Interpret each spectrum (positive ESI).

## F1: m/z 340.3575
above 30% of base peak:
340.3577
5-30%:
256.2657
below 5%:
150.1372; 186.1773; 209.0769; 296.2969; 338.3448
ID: Best ion formula, uncertain: C22H46NO+. A better scan would help confirm this. RT 389 s.

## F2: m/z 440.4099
above 30% of base peak:
156.1382 [C9H18NO+]; 163.1478 [C12H19+]; 181.1590 [C12H21O+]; 226.2174
5-30%:
149.1323 [C11H17+]; 153.1271 [C10H17O+]; 157.1404; 164.1523; 170.1539 [C10H20NO+]; 172.1333 [C9H18NO2+]; 174.1489 [C9H20NO2+]; 177.1652; 184.1697 [C11H22NO+]; 198.1834; 199.1707; 227.2204; 244.2307; 245.2221
below 5%:
161.1316 [C12H17+]; 167.1404; 171.1592; 179.0701; 181.0827; 188.1667; 191.1746; 200.1785
ID: Best ion formula, uncertain: C27H54NO3+. Estimated probability 0.63. RT 392 s.

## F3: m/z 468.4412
above 30% of base peak:
254.2481 [C16H32NO+]
5-30%:
255.2509; 272.2587 [C16H34NO2+ loss of C13H24O]
below 5%:
149.1325; 156.1377 [C9H18NO+]; 170.1538; 184.1699 [C11H22NO+]; 273.2613
ID: Best ion formula, uncertain: C29H58NO3+. Estimated probability 0.80. RT 397 s.

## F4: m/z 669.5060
above 30% of base peak:
455.3138 [C27H44NaO4+]; 456.3167; 669.5067 [C40H70NaO6+ (precursor)]
5-30%:
457.3220; 473.3220
below 5%:
399.3160; 474.3252
ID: Ion C40H70NaO6+, likely [M+Na]+ of C40H70O6; structure open. Another ion of the same compound would help confirm this. Estimated probability 0.70. RT 397 s.

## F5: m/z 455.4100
above 30% of base peak:
149.1329 [C11H17+]; 197.1905 [C13H25O+]; 205.1956 [C15H25+]; 215.2006 [C13H27O2+]; 223.2056 [C15H27O+]; 240.2328
5-30%:
150.1368; 153.1271 [C10H17O+]; 163.1488 [C12H19+]; 167.1430 [C11H19O+]; 177.1636 [C13H21+]; 179.1791 [C13H23+]; 198.1938; 206.1977; 216.2050; 224.2098; 233.2129; 241.2192
below 5%:
157.1206; 171.1377; 180.1818; 181.1593 [C12H21O+]; 181.1939; 185.1523; 234.2142; 242.2185; 258.2442
ID: Ion C28H55O4+, likely [M+H]+ of C28H54O4; structure open. Class: Fatty Acyls. Estimated probability 0.99. RT 399 s.
Structure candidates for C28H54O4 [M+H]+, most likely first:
- CCCCCCCCCCCCC(=O)OC(CCCCCCCCCCCC)CC(=O)O (30%)
- 15-tridecanoyloxypentadecanoic acid, CCCCCCCCCCCCC(=O)OCCCCCCCCCCCCCCC(=O)O (20%)
- not listed (50%)

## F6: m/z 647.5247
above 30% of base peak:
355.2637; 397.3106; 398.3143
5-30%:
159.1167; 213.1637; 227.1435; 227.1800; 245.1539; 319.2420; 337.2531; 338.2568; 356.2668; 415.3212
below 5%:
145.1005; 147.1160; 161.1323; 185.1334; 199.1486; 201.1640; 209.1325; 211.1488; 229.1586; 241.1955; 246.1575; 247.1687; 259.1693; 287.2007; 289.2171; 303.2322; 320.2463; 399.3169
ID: Ion C40H71O6+, likely [M+H]+ of C40H70O6; structure open. RT 400 s.

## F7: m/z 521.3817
above 30% of base peak:
307.1888 [C16H28NaO4+]; 521.3821 [C29H54NaO6+ (precursor)]
5-30%:
308.1922; 351.2516
below 5%:
193.1206; 352.2550
ID: Best ion formula, uncertain: C29H54NaO6+. RT 400 s.

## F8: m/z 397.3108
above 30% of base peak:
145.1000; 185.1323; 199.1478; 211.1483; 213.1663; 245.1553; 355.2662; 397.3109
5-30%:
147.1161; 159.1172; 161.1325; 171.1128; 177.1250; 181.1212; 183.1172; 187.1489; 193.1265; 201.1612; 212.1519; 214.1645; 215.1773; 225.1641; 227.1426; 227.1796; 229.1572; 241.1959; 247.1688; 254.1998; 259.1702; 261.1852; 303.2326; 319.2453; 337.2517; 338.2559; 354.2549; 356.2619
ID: Best ion formula, uncertain: C27H41O2+. RT 400 s.

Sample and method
Mass spectrometer: maXis
Material: synthetic acyl ester mixture with fatty acid C13:0
Method: LC-MS/MS, maXis Q-ToF, positive mode
Run type: standard
Project: Synthetic mixtures of acyl esters
